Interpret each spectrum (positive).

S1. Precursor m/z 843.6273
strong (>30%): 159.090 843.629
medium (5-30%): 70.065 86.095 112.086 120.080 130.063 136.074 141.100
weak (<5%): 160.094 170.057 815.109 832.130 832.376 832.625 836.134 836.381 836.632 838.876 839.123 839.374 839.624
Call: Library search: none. Formula: undetermined. Small ions: 120.080 C8H10N+, 86.095 C5H12N+, 70.065 C4H8N+. Commonly read as 120.080 (phenylalanine immonium), 86.095 (leucine or isoleucine immonium), 70.065 (proline immonium), though other structures fit. Retention 3.6 min.

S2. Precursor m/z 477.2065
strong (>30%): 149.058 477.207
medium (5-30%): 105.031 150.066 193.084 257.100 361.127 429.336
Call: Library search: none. Candidate ion formulas, none certain: C20H33N2O11+ (score 0.11, explains 92%). Retention 5.7 min.

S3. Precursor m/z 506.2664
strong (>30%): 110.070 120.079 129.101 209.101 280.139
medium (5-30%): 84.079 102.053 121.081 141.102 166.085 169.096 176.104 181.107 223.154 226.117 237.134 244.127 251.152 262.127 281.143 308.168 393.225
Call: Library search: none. Formula: undetermined. Small ions: 141.102 C7H13N2O+, 102.053 C4H8NO2+, 84.079 C5H10N+. Commonly read as 84.079 (lysine or pipecolate immonium), though other structures fit. Retention 3.6 min.

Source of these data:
Sample origin: Homo sapiens
MS platform: maXis
This injection: material: vaginal swab; method: C18 RP-UHPLC, positive, Bruker maXis Impact; treatment: after probiotic supplement; clinical group: pregnant
Data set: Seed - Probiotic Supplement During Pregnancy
